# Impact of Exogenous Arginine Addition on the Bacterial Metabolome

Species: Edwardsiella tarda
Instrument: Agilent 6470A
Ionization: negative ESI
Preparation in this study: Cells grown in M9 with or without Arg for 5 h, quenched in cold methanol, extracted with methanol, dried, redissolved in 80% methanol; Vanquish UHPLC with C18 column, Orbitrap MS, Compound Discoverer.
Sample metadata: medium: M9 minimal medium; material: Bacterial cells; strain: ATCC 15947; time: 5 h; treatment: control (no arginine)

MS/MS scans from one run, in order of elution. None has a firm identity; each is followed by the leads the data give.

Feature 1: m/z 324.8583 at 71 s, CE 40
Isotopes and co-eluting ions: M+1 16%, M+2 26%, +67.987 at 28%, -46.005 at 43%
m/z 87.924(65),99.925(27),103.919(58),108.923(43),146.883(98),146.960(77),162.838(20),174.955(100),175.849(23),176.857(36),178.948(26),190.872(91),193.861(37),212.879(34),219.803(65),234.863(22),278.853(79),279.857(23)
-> Likely inorganic or metal-containing ion.

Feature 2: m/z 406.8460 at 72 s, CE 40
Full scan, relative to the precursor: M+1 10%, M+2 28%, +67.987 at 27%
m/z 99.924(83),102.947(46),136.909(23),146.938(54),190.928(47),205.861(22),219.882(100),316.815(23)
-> Likely inorganic or metal-containing ion.

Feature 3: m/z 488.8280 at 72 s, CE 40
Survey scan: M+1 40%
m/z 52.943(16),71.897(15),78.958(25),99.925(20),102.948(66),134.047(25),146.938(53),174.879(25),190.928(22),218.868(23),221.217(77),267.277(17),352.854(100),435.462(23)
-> Likely inorganic or metal-containing ion.

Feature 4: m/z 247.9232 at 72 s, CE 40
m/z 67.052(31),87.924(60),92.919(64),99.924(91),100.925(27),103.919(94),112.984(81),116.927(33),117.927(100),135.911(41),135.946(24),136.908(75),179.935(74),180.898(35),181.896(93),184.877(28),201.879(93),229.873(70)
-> Likely inorganic or metal-containing ion. The spectrum may be mixed.

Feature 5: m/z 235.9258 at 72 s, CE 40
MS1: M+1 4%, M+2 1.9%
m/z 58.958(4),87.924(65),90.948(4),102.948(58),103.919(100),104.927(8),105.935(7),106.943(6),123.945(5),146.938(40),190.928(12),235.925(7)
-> Likely inorganic or metal-containing ion.

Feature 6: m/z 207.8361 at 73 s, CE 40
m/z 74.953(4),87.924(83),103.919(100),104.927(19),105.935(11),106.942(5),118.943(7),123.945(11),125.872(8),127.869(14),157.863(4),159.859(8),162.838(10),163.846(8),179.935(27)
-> Likely inorganic or metal-containing ion. The spectrum may be mixed.

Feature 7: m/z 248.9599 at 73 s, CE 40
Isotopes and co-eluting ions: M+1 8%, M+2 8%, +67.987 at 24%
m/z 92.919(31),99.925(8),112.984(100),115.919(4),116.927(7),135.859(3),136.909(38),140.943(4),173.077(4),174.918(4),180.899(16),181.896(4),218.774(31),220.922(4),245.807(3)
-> Likely inorganic or metal-containing ion.

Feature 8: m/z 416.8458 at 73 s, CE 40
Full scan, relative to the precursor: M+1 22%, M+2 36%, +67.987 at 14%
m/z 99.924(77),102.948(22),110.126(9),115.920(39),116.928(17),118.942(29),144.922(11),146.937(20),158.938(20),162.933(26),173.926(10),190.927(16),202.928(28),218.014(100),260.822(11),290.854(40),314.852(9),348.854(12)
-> Likely inorganic or metal-containing ion.

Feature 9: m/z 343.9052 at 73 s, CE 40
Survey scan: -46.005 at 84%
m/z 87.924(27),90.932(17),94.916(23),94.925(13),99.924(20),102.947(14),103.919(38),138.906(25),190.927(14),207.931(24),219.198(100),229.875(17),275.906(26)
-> Likely inorganic or metal-containing ion.

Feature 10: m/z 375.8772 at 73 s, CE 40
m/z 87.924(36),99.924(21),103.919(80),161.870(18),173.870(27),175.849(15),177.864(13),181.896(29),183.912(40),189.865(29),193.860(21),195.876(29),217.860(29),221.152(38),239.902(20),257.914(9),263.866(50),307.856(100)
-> Likely inorganic or metal-containing ion. The spectrum may be mixed.

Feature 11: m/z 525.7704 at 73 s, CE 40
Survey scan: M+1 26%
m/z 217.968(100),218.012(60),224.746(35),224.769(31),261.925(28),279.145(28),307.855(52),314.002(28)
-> Likely inorganic or metal-containing ion.

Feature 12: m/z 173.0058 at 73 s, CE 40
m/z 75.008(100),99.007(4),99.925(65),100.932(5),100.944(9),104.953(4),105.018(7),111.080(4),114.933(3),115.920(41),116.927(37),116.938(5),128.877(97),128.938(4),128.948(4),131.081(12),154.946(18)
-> Likely inorganic or metal-containing ion. The spectrum may be mixed.

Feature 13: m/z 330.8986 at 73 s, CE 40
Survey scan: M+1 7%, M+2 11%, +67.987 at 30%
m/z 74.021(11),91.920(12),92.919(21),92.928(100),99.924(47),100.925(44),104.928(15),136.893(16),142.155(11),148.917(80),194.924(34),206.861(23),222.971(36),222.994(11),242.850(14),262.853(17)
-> Likely inorganic or metal-containing ion.

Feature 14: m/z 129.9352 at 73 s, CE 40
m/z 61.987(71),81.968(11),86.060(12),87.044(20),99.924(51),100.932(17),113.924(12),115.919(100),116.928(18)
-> Likely inorganic or metal-containing ion. The spectrum may be mixed.

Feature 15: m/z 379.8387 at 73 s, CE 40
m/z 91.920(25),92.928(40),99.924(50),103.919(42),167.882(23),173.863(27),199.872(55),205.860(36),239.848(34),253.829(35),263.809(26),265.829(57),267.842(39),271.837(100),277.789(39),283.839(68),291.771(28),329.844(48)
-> Likely inorganic or metal-containing ion. The spectrum may be mixed.

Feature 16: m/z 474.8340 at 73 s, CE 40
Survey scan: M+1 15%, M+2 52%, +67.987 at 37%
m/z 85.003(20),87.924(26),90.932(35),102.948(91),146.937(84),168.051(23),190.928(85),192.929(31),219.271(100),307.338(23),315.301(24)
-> Likely inorganic or metal-containing ion.

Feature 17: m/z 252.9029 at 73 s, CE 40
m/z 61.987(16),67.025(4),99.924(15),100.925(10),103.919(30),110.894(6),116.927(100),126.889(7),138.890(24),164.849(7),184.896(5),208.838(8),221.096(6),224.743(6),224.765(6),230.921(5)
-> Likely inorganic or metal-containing ion. The spectrum may be mixed.

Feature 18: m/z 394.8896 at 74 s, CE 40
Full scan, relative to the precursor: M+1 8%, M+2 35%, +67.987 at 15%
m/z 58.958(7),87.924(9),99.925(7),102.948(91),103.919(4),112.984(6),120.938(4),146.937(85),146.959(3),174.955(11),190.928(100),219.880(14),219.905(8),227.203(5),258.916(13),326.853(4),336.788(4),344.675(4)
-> Likely inorganic or metal-containing ion.

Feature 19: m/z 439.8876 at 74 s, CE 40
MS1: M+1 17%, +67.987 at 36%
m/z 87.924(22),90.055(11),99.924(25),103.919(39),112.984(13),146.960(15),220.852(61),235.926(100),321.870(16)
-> Likely inorganic or metal-containing ion.

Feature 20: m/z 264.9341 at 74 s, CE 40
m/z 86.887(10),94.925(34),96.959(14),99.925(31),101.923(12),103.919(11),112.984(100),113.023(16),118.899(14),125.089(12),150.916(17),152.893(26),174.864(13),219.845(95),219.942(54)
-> Likely inorganic or metal-containing ion. The spectrum may be mixed.

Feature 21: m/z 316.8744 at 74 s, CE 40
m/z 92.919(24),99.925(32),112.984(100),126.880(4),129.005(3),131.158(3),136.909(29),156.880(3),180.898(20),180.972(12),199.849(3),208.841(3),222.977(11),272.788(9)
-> Likely inorganic or metal-containing ion. The spectrum may be mixed.

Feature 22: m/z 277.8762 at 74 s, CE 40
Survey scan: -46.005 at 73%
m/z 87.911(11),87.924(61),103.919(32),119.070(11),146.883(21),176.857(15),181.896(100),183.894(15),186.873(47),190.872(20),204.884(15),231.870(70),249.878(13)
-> Likely inorganic or metal-containing ion.

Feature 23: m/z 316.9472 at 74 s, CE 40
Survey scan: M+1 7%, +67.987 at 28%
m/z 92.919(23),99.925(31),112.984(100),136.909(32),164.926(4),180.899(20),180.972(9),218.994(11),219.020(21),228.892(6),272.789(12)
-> Likely inorganic or metal-containing ion.

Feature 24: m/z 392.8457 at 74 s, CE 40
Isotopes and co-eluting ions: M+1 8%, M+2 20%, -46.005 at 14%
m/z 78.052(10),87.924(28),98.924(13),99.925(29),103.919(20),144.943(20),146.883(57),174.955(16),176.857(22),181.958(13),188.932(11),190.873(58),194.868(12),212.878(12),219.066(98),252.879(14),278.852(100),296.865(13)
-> Likely inorganic or metal-containing ion.

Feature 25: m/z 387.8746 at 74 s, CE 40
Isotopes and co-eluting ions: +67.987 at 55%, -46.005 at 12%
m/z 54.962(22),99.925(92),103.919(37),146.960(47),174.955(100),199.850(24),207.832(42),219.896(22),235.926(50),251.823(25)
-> Likely inorganic or metal-containing ion.
